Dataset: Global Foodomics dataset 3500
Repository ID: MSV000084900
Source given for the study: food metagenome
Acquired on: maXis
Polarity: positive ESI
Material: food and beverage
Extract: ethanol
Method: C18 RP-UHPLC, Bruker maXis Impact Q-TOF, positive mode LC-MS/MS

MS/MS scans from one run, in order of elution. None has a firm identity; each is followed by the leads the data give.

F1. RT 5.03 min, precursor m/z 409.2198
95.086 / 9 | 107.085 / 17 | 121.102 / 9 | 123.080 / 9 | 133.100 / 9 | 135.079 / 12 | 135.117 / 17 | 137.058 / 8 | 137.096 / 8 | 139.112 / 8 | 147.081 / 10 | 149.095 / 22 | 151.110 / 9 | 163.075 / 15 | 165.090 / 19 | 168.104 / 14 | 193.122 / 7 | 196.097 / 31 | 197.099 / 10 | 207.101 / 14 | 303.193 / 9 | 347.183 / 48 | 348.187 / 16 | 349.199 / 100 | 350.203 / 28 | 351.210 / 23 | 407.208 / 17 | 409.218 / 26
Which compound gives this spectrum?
Ion C20H34NaO7+, likely [M+Na]+ of C20H34O7; structure open.
Annotated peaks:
- 95.086 C7H11+
- 107.085 C8H11+
- 135.079 C7H12NaO+
- 137.058 C6H10NaO2+
- 137.096 C9H13O+
- 139.112 C9H15O+
- 147.081 C10H11O+
- 163.075 C10H11O2+
- 165.090 C10H13O2+
- 193.122 C12H17O2+
- 207.101 C12H15O3+
- 303.193 C17H28NaO3+ (C3H6O4 lost)
- 349.199 C18H30NaO5+ (C2H4O2 lost)
- 409.218 C20H34NaO7+ precursor

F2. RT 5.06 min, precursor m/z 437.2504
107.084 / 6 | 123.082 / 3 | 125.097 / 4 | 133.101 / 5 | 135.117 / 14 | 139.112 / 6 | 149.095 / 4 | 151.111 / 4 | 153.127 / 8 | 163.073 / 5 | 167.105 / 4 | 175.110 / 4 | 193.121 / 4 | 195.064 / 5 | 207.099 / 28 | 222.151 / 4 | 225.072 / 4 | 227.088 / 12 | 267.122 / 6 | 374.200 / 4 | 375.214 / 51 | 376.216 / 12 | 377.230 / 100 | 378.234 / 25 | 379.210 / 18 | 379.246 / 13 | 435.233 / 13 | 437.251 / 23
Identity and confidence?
Ion C22H38NaO7+, likely [M+Na]+ of C22H38O7; structure open.
Annotated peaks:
- 139.112 C9H15O+
- 163.073 C8H12NaO2+
- 193.121 C12H17O2+
- 195.064 C10H11O4+
- 207.099 C10H16NaO3+
- 227.088 C9H16NaO5+
- 267.122 C14H19O5+ (C8H19NaO2 lost)
- 375.214 C20H32NaO5+ (C2H6O2 lost)
- 377.230 C20H34NaO5+ (C2H4O2 lost)
- 437.251 C22H38NaO7+ precursor

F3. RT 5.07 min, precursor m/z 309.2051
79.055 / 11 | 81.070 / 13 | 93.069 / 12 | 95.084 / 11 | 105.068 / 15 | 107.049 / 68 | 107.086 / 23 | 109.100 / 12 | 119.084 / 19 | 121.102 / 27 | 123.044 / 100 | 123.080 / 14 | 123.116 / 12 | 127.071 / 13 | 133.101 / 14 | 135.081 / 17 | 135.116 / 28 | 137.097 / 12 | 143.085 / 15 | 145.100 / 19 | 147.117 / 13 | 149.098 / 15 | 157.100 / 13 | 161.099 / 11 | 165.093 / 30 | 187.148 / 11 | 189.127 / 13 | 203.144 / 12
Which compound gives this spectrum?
Tentative composition C18H29O4+.
Annotated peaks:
- 79.055 C6H7+
- 81.070 C6H9+
- 107.049 C7H7O+
- 107.086 C8H11+
- 123.044 C7H7O2+ (C11H22O2 lost)
- 135.081 C9H11O+ (C9H18O3 lost)
- 137.097 C9H13O+ (C9H16O3 lost)
- 143.085 C11H11+ (C7H18O4 lost)
- 147.117 C11H15+ (C7H14O4 lost)
- 187.148 C14H19+ (C4H10O4 lost)
- 189.127 C13H17O+ (C5H12O3 lost)
- 203.144 C14H19O+ (C4H10O3 lost)

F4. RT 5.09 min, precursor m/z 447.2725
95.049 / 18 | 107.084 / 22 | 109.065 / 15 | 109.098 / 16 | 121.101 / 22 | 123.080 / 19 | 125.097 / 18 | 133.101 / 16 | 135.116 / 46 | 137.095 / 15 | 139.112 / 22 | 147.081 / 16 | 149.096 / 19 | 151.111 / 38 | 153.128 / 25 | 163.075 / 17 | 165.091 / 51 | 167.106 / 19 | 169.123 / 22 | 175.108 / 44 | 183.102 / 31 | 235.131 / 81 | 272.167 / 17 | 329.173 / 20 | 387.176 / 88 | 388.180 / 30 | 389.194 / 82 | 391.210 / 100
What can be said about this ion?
The ion is C24H40NaO6+. A better scan would help confirm this.
Annotated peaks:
- 95.049 C6H7O+
- 109.065 C7H9O+
- 137.095 C9H13O+
- 139.112 C9H15O+
- 147.081 C10H11O+
- 163.075 C10H11O2+
- 165.091 C10H13O2+
- 167.106 C10H15O2+
- 169.123 C10H17O2+
- 183.102 C10H15O3+
- 329.173 C18H26NaO4+ (C6H14O2 lost)
- 389.194 C20H30NaO6+ (C4H10 lost)
- 391.210 C20H32NaO6+ (C4H8 lost)

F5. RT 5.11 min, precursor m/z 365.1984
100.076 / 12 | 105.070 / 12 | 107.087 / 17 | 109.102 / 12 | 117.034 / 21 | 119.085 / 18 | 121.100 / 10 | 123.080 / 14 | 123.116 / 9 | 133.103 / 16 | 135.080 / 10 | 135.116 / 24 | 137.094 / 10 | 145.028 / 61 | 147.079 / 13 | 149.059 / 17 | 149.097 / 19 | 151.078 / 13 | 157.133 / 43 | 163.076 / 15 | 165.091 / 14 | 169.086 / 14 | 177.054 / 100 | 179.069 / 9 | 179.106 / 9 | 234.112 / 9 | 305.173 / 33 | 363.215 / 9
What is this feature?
Low-mass fragments fit 119.085 C9H11+, 109.102 C8H13+, 105.070 C8H9+, 100.076 C5H10NO+. Formula: undetermined. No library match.

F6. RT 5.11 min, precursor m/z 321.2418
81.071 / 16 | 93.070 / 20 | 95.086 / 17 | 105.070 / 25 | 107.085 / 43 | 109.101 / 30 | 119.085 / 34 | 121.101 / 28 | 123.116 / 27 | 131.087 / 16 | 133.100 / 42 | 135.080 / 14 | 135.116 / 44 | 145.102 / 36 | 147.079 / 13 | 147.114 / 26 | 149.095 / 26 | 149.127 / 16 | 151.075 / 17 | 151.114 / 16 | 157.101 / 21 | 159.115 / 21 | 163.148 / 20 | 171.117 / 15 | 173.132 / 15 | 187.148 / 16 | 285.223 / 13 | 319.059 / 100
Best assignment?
The ion is C20H33O3+.
Annotated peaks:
- 81.071 C6H9+
- 93.070 C7H9+
- 95.086 C7H11+
- 105.070 C8H9+
- 107.085 C8H11+
- 109.101 C8H13+
- 119.085 C9H11+
- 135.080 C9H11O+ (C11H22O2 lost)
- 145.102 C11H13+ (C9H20O3 lost)
- 151.075 C9H11O2+ (C11H22O lost)
- 157.101 C12H13+ (C8H20O3 lost)
- 163.148 C12H19+ (C8H14O3 lost)
- 171.117 C13H15+ (C7H18O3 lost)
- 173.132 C13H17+ (C7H16O3 lost)
- 187.148 C14H19+ (C6H14O3 lost)

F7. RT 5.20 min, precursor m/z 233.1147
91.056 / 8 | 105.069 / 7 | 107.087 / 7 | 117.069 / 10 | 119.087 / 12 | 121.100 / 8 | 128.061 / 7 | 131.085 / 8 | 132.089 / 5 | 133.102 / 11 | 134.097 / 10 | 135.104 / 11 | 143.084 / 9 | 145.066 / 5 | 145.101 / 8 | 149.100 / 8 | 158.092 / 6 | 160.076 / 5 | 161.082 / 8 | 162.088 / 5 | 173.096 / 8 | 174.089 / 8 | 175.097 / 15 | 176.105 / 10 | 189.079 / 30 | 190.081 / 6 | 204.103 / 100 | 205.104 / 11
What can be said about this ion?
Tentative composition C12H18NaO3+. The call may need more than this one scan. Much of the strong signal is not assigned to this ion.

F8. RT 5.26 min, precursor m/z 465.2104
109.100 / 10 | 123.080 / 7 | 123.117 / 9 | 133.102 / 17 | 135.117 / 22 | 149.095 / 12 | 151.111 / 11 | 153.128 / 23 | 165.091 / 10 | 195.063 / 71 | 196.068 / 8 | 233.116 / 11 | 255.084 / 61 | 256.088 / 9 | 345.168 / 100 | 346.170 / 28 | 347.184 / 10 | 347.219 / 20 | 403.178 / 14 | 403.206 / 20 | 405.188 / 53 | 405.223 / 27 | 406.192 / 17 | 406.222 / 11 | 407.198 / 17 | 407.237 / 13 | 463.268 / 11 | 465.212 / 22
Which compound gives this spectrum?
Ion C22H34NaO9+, likely [M+Na]+ of C22H34O9; structure open. This ion alone may not settle the call.
Annotated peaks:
- 109.100 C8H13+
- 165.091 C10H13O2+
- 195.063 C8H12NaO4+
- 233.116 C14H17O3+
- 255.084 C10H16NaO6+
- 403.206 C21H32NaO6+ (CH2O3 lost)
- 405.188 C20H30NaO7+ (C2H4O2 lost)
- 465.212 C22H34NaO9+ precursor
